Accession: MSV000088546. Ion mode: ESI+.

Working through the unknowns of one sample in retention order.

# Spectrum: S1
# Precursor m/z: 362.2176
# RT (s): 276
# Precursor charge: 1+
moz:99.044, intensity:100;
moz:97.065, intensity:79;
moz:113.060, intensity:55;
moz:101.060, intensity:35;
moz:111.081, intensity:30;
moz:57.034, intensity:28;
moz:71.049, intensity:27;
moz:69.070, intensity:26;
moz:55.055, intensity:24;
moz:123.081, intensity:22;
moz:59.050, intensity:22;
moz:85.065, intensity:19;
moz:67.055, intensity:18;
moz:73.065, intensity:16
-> Likely formula C17H28O7 ([M+NH4]+, ion C17H32NO7+).
Peak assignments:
55.055 = C4H7+
57.034 = C3H5O+
59.050 = C3H7O+
67.055 = C5H7+
69.070 = C5H9+
71.049 = C4H7O+
73.065 = C4H9O+
85.065 = C5H9O+
97.065 = C6H9O+
99.044 = C5H7O2+
101.060 = C5H9O2+
111.081 = C7H11O+
113.060 = C6H9O2+
123.081 = C8H11O+

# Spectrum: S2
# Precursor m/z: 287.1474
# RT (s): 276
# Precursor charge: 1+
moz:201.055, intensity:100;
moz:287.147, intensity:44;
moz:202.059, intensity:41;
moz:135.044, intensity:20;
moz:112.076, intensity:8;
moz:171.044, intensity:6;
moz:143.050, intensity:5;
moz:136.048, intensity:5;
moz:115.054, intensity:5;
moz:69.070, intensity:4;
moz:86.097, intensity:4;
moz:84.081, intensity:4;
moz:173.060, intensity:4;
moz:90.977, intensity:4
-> Ion formula C17H20NO3+; adduct and structure open. Class: Benzodioxoles. What was isolated is the M+1 isotope of that ion.

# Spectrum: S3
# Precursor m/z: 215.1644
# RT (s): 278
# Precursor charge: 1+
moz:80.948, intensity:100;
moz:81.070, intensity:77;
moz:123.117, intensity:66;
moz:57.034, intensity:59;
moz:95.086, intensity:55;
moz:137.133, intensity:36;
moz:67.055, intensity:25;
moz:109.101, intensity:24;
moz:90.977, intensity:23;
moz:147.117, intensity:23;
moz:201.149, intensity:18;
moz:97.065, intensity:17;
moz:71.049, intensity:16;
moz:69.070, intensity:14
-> Likely formula C12H22O3 ([M+H]+, ion C12H23O3+).
Peak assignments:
57.034 = C3H5O+ loss of C9H18O2
67.055 = C5H7+ loss of C7H16O3
69.070 = C5H9+ loss of C7H14O3
71.049 = C4H7O+ loss of C8H16O2
81.070 = C6H9+ loss of C6H14O3
95.086 = C7H11+ loss of C5H12O3
97.065 = C6H9O+ loss of C6H14O2
109.101 = C8H13+ loss of C4H10O3
123.117 = C9H15+ loss of C3H8O3
137.133 = C10H17+ loss of C2H6O3
147.117 = C11H15+ loss of CH8O3
201.149 = C11H21O3+ loss of CH2

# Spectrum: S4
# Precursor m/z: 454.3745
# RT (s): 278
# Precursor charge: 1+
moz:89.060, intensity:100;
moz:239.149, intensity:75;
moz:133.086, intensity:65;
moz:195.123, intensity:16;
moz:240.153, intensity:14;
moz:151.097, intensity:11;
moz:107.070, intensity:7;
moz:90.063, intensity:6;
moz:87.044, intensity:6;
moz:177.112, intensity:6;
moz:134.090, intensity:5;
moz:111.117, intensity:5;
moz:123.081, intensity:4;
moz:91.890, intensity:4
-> [M+NH4]+ of C23H48O7; a weak lead is CCCCCCCCCCCOCCOCCOCCOCCOCCOCCO or something close to it.
Peak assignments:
87.044 = C4H7O2+
89.060 = C4H9O2+
107.070 = C4H11O3+
111.117 = C8H15+
123.081 = C8H11O+
133.086 = C6H13O3+
151.097 = C6H15O4+
177.112 = C8H17O4+
195.123 = C8H19O5+
239.149 = C10H23O6+

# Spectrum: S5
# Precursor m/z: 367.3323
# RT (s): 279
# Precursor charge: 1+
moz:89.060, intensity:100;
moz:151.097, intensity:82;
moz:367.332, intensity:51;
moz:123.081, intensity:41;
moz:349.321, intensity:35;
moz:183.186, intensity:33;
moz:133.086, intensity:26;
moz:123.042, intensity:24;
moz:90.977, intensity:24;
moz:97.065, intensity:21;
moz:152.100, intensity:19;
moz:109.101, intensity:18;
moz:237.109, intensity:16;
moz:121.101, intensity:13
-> Likely formula C22H42N2O2 ([M+H]+, ion C22H43N2O2+).
Candidates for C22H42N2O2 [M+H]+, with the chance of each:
1,13-diazacyclotetracosane-2,14-dione, O=C1CCCCCCCCCCNC(=O)CCCCCCCCCCN1, p=0.49
not listed, p=0.51
Peak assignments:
97.065 = C6H9O+
109.101 = C8H13+
121.101 = C9H13+
123.081 = C8H11O+
183.186 = C11H23N2+ loss of C11H20O2
349.321 = C22H41N2O+ loss of H2O
367.332 = C22H43N2O2+ precursor

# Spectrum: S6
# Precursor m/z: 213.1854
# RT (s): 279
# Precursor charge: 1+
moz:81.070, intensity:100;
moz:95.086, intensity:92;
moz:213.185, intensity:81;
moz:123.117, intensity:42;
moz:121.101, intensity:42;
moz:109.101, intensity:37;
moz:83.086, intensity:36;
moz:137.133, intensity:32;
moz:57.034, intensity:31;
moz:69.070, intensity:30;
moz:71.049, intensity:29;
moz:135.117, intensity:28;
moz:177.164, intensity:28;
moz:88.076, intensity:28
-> Likely formula C13H24O2 ([M+H]+, ion C13H25O2+).
Peak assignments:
57.034 = C3H5O+ loss of C10H20O
69.070 = C5H9+ loss of C8H16O2
71.049 = C4H7O+ loss of C9H18O
81.070 = C6H9+ loss of C7H16O2
83.086 = C6H11+ loss of C7H14O2
95.086 = C7H11+ loss of C6H14O2
109.101 = C8H13+ loss of C5H12O2
123.117 = C9H15+ loss of C4H10O2
135.117 = C10H15+ loss of C3H10O2
137.133 = C10H17+ loss of C3H8O2
177.164 = C13H21+ loss of 2 H2O
213.185 = C13H25O2+ precursor

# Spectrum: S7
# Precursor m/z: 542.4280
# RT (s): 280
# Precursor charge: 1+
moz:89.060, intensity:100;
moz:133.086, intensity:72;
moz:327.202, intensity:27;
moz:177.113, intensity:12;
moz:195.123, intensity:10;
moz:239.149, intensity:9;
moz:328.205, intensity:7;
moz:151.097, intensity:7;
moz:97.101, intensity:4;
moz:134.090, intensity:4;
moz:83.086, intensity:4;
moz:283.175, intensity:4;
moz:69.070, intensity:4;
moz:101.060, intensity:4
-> Likely formula C27H56O9 ([M+NH4]+, ion C27H60NO9+).
Candidates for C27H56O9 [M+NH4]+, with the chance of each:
CCCCCCCCCCCOCCOCCOCCOCCOCCOCCOCCOCCO, p=0.13
not listed, p=0.87
Peak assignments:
89.060 = C4H9O2+
97.101 = C7H13+
133.086 = C6H13O3+
151.097 = C6H15O4+
177.113 = C8H17O4+
195.123 = C8H19O5+
239.149 = C10H23O6+
327.202 = C14H31O8+

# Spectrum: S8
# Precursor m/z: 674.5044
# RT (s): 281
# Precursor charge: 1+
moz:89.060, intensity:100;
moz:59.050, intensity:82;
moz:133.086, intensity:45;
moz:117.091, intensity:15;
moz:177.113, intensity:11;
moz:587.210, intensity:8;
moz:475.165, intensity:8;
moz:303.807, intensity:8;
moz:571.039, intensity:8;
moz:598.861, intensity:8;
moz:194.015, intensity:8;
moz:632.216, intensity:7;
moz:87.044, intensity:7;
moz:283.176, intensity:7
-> [M+NH4]+ of C33H68O12, probably PPG (11), CC(O)COC(C)COC(C)COC(C)COC(C)COC(C)COC(C)COC(C)COC(C)COC(C)COC(C)CO. Class: Organooxygen compounds.
Candidates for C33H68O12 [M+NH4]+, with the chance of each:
PPG (11), CC(O)COC(C)COC(C)COC(C)COC(C)COC(C)COC(C)COC(C)COC(C)COC(C)COC(C)CO, p=0.82
not listed, p=0.18
Peak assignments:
59.050 = C3H7O+
87.044 = C4H7O2+
89.060 = C4H9O2+ (piece *COC(C)CO)
117.091 = C6H13O2+
133.086 = C6H13O3+
177.113 = C8H17O4+
283.176 = C12H27O7+

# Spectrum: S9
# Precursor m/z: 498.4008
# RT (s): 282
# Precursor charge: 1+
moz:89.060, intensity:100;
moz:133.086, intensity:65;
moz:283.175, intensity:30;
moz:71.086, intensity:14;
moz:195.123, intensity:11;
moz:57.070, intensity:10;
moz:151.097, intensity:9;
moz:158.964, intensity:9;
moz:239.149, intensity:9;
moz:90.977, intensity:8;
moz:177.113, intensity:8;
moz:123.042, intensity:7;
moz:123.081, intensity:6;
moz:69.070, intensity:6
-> Tentative composition C25H56NO8+.
Candidates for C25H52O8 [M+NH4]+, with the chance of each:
OCCCCCCCCCCCCCOCCOCCOCCOCCOCCOCCO (in silico), p=0.09
CCCCCCCCCCCC(O)COCCOCCOCCOCCOCCOCCO (in silico), p=0.03
not listed, p=0.88
Peak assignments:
57.070 = C4H9+
69.070 = C5H9+
71.086 = C5H11+
89.060 = C4H9O2+
123.081 = C8H11O+
133.086 = C6H13O3+
151.097 = C6H15O4+
177.113 = C8H17O4+
195.123 = C8H19O5+
239.149 = C10H23O6+
283.175 = C12H27O7+

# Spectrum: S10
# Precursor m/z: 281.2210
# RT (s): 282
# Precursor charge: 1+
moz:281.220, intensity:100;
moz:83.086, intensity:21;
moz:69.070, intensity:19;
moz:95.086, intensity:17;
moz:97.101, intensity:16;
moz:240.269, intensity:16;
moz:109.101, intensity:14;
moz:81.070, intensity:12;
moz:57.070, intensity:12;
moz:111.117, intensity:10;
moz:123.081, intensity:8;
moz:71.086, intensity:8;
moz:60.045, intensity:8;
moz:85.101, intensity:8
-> Tentative composition C14H30N2NaO2+. This ion alone may not settle the call.
Peak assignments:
57.070 = C4H9+
60.045 = C2H6NO+
69.070 = C5H9+
71.086 = C5H11+
81.070 = C6H9+
83.086 = C6H11+ loss of C8H19N2NaO2
85.101 = C6H13+ loss of C8H17N2NaO2
95.086 = C7H11+ loss of C7H19N2NaO2
97.101 = C7H13+ loss of C7H17N2NaO2
109.101 = C8H13+ loss of C6H17N2NaO2
111.117 = C8H15+ loss of C6H15N2NaO2
123.081 = C8H11O+ loss of C6H19N2NaO
281.220 = C14H30N2NaO2+ precursor

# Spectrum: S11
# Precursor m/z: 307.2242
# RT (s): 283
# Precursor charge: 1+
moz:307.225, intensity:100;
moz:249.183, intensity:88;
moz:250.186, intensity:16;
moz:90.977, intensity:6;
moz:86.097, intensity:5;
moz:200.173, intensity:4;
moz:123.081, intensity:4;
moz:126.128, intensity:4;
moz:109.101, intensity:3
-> Tentative composition C17H32NaO3+.
Peak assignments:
123.081 = C8H11O+ loss of C9H21NaO2
249.183 = C14H26NaO2+ loss of C3H6O
307.225 = C17H32NaO3+ precursor

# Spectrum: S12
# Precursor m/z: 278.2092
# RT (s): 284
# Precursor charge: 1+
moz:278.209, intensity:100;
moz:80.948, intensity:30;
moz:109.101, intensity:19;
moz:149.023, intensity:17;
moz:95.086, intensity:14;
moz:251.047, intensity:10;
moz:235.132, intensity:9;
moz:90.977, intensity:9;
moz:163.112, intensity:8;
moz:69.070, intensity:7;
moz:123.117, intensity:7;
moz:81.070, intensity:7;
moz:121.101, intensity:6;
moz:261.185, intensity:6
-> Ion formula C15H29NNaO2+; adduct and structure open. This ion alone may not settle the call.

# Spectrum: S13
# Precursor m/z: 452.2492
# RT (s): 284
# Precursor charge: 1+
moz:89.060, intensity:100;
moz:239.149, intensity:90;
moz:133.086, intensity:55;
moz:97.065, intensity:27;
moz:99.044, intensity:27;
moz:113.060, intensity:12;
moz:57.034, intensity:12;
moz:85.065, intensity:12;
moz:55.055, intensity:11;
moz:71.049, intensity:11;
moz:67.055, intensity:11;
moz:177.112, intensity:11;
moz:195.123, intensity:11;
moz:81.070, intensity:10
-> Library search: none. Candidate ion formulas, none certain: C20H38NO10+ (score 0.86, explains 100%). If right, neutral C20H34O10, [M+NH4]+. If C20H38NO10+: assigned ions: 239.149 C10H23O6+, 195.123 C8H19O5+, 177.112 C8H17O4+, 133.086 C6H13O3+, 113.060 C6H9O2+, 99.044 C5H7O2+, 97.065 C6H9O+, 89.060 C4H9O2+, 85.065 C5H9O+, 81.070 C6H9+, 71.049 C4H7O+, 67.055 C5H7+, 57.034 C3H5O+, 55.055 C4H7+.

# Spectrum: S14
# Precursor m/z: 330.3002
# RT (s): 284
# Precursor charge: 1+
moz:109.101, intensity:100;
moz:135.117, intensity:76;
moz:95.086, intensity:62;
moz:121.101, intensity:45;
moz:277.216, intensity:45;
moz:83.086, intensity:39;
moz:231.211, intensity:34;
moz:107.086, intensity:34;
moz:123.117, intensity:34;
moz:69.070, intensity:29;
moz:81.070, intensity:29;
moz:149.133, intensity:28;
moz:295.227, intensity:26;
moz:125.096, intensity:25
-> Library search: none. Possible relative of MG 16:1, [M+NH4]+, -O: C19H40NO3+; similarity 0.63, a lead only. Candidate ion formulas, none certain: C19H40NO3+ (score 0.60, explains 78%). If C19H40NO3+: fragments: 231.211 C17H27+, 149.133 C11H17+, 135.117 C10H15+, 125.096 C8H13O+, 123.117 C9H15+, 121.101 C9H13+, 109.101 C8H13+, 107.086 C8H11+, 95.086 C7H11+, 83.086 C6H11+, 81.070 C6H9+, 69.070 C5H9+.

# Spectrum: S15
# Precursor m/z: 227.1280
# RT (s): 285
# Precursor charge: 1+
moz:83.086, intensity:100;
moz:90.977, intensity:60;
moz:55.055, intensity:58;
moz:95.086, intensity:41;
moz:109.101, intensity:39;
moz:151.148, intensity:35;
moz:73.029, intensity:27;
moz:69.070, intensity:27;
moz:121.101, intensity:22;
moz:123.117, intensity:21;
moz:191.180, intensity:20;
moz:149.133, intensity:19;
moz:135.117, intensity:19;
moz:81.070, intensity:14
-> [M+H]+ of C12H18O4; a weak lead is 1,6-Bis(acryloyloxy)hexane, C=CC(=O)OCCCCCCOC(=O)C=C or something close to it.
Candidates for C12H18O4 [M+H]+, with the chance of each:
1,6-Bis(acryloyloxy)hexane, C=CC(=O)OCCCCCCOC(=O)C=C, p=0.20
(3-methyl-5-prop-2-enoyloxypentyl) prop-2-enoate, C=CC(=O)OCCC(C)CCOC(=O)C=C, p=0.04
not listed, p=0.76
Peak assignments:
55.055 = C4H7+ loss of C8H12O4
69.070 = C5H9+ loss of C7H10O4
73.029 = C3H5O2+ loss of C9H14O2
81.070 = C6H9+ loss of C6H10O4
83.086 = C6H11+ loss of C6H8O4
95.086 = C7H11+ loss of C5H8O4
109.101 = C8H13+ loss of C4H6O4
121.101 = C9H13+ loss of C3H6O4
123.117 = C9H15+ loss of C3H4O4
135.117 = C10H15+ loss of C2H4O4
149.133 = C11H17+ loss of CH2O4

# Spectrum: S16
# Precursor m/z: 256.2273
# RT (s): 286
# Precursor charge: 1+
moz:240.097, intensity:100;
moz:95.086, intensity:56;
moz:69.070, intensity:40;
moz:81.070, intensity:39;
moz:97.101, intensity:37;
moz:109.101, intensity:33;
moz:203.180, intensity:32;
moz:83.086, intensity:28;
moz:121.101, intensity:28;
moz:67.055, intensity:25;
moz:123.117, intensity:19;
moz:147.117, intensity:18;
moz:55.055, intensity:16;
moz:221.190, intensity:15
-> Likely formula C15H26O2 ([M+NH4]+, ion C15H30NO2+).
Peak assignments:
55.055 = C4H7+
67.055 = C5H7+ loss of C10H23NO2
69.070 = C5H9+ loss of C10H21NO2
81.070 = C6H9+ loss of C9H21NO2
83.086 = C6H11+ loss of C9H19NO2
95.086 = C7H11+ loss of C8H19NO2
97.101 = C7H13+ loss of C8H17NO2
109.101 = C8H13+ loss of C7H17NO2
121.101 = C9H13+ loss of C6H17NO2
123.117 = C9H15+ loss of C6H15NO2
203.180 = C15H23+ loss of 2 H2O + NH3
221.190 = C15H25O+ loss of H2O + NH3

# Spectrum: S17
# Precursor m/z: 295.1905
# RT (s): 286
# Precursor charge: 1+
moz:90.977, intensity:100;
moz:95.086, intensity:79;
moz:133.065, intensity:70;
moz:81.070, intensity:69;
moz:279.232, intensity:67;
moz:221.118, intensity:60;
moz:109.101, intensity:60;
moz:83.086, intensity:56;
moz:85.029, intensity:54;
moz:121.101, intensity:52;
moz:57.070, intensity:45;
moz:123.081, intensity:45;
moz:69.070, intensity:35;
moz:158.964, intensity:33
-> Tentative composition C17H27O4+.
Peak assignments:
57.070 = C4H9+
69.070 = C5H9+
81.070 = C6H9+
83.086 = C6H11+
85.029 = C4H5O2+
95.086 = C7H11+
109.101 = C8H13+ loss of C9H14O4
121.101 = C9H13+ loss of C8H14O4
123.081 = C8H11O+ loss of C9H16O3
133.065 = C9H9O+ loss of C8H18O3
221.118 = C13H17O3+ loss of C4H10O

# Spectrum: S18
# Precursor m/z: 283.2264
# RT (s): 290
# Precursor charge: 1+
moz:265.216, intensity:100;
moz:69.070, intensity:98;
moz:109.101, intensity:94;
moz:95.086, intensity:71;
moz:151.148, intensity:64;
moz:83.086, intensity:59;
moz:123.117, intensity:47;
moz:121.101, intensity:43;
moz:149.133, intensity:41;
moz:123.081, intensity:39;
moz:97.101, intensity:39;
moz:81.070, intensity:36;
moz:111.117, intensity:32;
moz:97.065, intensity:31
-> Likely formula C17H30O3 ([M+H]+, ion C17H31O3+).
Peak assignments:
69.070 = C5H9+
81.070 = C6H9+
83.086 = C6H11+
95.086 = C7H11+ loss of C10H20O3
97.065 = C6H9O+ loss of C11H22O2
97.101 = C7H13+ loss of C10H18O3
109.101 = C8H13+ loss of C9H18O3
111.117 = C8H15+ loss of C9H16O3
121.101 = C9H13+ loss of C8H18O3
123.081 = C8H11O+ loss of C9H20O2
123.117 = C9H15+ loss of C8H16O3
149.133 = C11H17+ loss of C6H14O3
151.148 = C11H19+ loss of C6H12O3
265.216 = C17H29O2+ loss of H2O

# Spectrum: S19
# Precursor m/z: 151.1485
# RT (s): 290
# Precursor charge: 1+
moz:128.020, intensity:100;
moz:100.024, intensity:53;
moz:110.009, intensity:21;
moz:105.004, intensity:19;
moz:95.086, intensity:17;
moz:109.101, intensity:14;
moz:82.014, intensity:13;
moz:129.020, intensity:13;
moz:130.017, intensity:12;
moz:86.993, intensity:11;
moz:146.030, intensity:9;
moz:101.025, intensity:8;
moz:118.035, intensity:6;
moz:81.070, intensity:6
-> Tentative composition C11H19+. Much of the strong signal is not assigned to this ion.

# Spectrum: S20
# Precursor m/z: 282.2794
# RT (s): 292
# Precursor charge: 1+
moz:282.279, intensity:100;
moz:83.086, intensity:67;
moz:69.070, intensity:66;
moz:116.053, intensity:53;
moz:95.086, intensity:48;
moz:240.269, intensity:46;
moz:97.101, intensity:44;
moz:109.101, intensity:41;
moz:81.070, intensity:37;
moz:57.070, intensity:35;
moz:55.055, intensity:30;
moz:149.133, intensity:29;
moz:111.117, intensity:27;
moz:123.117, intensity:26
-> Likely formula C18H35NO ([M+H]+, ion C18H36NO+).
Peak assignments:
55.055 = C4H7+
57.070 = C4H9+
69.070 = C5H9+
81.070 = C6H9+
83.086 = C6H11+ loss of C12H25NO
95.086 = C7H11+ loss of C11H25NO
97.101 = C7H13+ loss of C11H23NO
109.101 = C8H13+ loss of C10H23NO
111.117 = C8H15+ loss of C10H21NO
123.117 = C9H15+ loss of C9H21NO
149.133 = C11H17+ loss of C7H19NO
240.269 = C16H34N+ loss of C2H2O
282.279 = C18H36NO+ precursor

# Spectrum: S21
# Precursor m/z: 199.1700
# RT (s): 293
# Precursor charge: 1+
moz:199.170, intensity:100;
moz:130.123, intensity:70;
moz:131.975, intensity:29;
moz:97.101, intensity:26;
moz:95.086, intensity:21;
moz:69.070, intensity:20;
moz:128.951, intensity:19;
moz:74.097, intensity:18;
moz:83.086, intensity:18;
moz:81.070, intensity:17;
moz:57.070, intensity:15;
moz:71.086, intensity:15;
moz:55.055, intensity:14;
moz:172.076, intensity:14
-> Tentative composition C12H23O2+.
Peak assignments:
55.055 = C4H7+ loss of C8H16O2
57.070 = C4H9+ loss of C8H14O2
69.070 = C5H9+ loss of C7H14O2
71.086 = C5H11+ loss of C7H12O2
81.070 = C6H9+ loss of C6H14O2
83.086 = C6H11+ loss of C6H12O2
95.086 = C7H11+ loss of C5H12O2
97.101 = C7H13+ loss of C5H10O2
199.170 = C12H23O2+ precursor

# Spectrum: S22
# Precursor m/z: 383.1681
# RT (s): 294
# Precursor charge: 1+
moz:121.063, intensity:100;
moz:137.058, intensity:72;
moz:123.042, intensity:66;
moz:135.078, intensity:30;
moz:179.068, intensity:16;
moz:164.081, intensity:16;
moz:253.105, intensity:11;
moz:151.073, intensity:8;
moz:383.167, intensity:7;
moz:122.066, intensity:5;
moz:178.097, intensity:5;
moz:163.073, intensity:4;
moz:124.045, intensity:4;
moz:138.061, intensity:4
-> Tentative composition C17H28NaO8+. This ion alone may not settle the call.
Peak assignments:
121.063 = C6H10NaO+
123.042 = C5H8NaO2+
135.078 = C7H12NaO+
137.058 = C6H10NaO2+
151.073 = C7H12NaO2+
163.073 = C8H12NaO2+
179.068 = C8H12NaO3+
253.105 = C11H18NaO5+ loss of C6H10O3
383.167 = C17H28NaO8+ precursor

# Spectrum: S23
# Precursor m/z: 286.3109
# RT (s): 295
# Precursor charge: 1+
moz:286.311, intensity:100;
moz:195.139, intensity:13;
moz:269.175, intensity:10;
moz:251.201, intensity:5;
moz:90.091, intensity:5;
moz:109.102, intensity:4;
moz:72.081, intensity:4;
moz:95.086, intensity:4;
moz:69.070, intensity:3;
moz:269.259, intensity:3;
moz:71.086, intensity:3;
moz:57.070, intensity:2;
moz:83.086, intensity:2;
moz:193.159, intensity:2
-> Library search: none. No confident formula. Low-mass fragments fit 90.091 C4H12NO+, 83.086 C6H11+, 72.081 C4H10N+, 71.086 C5H11+, 69.070 C5H9+, 57.070 C4H9+.

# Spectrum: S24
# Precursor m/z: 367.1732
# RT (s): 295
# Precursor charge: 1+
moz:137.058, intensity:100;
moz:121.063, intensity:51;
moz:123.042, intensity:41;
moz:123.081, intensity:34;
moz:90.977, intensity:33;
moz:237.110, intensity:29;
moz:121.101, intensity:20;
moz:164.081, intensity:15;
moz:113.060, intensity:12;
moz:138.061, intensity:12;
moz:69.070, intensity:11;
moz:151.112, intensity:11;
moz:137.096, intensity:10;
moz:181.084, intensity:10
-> Tentative composition C17H28NaO7+.
Peak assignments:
69.070 = C5H9+
113.060 = C6H9O2+
121.063 = C6H10NaO+
121.101 = C9H13+
123.042 = C5H8NaO2+
123.081 = C8H11O+
137.058 = C6H10NaO2+
137.096 = C9H13O+
151.112 = C10H15O+
181.084 = C8H14NaO3+ loss of C9H14O4
237.110 = C11H18NaO4+ loss of C6H10O3

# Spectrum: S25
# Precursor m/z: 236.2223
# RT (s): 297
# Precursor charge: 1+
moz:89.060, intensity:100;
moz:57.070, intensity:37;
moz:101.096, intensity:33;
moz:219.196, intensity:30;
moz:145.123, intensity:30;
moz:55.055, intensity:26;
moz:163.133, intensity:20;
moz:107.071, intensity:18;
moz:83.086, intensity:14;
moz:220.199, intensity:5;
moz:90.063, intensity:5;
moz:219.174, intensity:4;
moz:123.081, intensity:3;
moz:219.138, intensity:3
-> [M+NH4]+ of C12H26O3, probably 1-[2-(2-butoxyethoxy)ethoxy]butane, CCCCOCCOCCOCCCC.
Candidates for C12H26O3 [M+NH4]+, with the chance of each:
1-[2-(2-butoxyethoxy)ethoxy]butane, CCCCOCCOCCOCCCC, p=0.75
not listed, p=0.25
Peak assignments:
55.055 = C4H7+ loss of C8H23NO3
57.070 = C4H9+ (piece *CCCC)
83.086 = C6H11+ loss of C6H19NO3
101.096 = C6H13O+ (piece *CCOCCCC)
107.071 = C4H11O3+ loss of C8H19N
163.133 = C8H19O3+ (piece *OCCOCCOCCCC)
219.196 = C12H27O3+ loss of NH3

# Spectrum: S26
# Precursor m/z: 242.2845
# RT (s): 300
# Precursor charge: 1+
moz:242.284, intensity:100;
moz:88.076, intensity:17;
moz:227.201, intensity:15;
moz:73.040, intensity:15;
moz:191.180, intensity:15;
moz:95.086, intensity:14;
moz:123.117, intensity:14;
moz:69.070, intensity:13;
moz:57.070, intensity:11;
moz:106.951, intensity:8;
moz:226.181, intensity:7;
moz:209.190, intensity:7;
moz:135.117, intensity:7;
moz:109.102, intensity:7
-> Tentative composition C16H36N+.

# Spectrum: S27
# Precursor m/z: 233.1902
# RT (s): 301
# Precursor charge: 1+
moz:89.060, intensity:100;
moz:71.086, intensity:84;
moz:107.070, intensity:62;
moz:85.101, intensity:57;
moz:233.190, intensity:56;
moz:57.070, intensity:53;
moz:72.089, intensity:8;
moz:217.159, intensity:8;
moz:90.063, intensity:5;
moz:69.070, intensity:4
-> Tentative composition C16H25O+.
Candidates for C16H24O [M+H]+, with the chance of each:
1-(3,5-ditert-butylphenyl)ethanone, CC(=O)c1cc(C(C)(C)C)cc(C(C)(C)C)c1, p=0.10
not listed, p=0.90
Peak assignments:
57.070 = C4H9+ loss of C12H16O
71.086 = C5H11+ loss of C11H14O
85.101 = C6H13+ loss of C10H12O
217.159 = C15H21O+ loss of CH4
233.190 = C16H25O+ precursor

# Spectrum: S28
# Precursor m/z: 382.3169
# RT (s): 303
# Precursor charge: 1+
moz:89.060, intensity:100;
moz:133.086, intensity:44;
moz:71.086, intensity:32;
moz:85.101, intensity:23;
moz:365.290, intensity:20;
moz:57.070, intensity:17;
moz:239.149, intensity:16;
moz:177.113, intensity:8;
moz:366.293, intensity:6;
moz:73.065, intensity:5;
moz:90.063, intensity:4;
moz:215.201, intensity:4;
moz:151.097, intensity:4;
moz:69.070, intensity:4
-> [M+NH4]+ of C19H40O6; a weak lead is 3,6,9,12,15-Pentaoxatetracosan-1-ol, CCCCCCCCCOCCOCCOCCOCCOCCO or something close to it. Class: Organooxygen compounds.
Candidates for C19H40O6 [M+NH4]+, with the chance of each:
3,6,9,12,15-Pentaoxatetracosan-1-ol, CCCCCCCCCOCCOCCOCCOCCOCCO, p=0.37
CCC(C)CCCCCOCCOCCOCCOCCOCCO, p=0.07
CCCCCCC(C)COCCOCCOCCOCCOCCO, p=0.07
CCCC(C)CCCCOCCOCCOCCOCCOCCO, p=0.05
CCCCCC(C)CCOCCOCCOCCOCCOCCO, p=0.05
not listed, p=0.39
Peak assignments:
57.070 = C4H9+
71.086 = C5H11+
73.065 = C4H9O+
85.101 = C6H13+
89.060 = C4H9O2+
133.086 = C6H13O3+
177.113 = C8H17O4+
239.149 = C10H23O6+ loss of C9H21N
365.290 = C19H41O6+ loss of NH3

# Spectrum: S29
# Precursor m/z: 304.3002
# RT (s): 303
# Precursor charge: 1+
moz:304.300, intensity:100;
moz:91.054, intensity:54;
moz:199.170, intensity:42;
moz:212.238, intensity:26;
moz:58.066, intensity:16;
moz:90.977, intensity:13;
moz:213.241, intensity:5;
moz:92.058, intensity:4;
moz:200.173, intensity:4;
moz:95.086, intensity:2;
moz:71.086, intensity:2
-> Likely Benzododecinium, CCCCCCCCCCCC[N+](C)(C)Cc1ccccc1 or a close isomer (C21H38N, [M]+). Class: Benzene and substituted derivatives.
Candidates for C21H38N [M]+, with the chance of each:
Benzododecinium, CCCCCCCCCCCC[N+](C)(C)Cc1ccccc1, p=0.90
not listed, p=0.10
Peak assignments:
58.066 = C3H8N+
91.054 = C7H7+
212.238 = C14H30N+ loss of C7H8
304.300 = C21H38N+ precursor
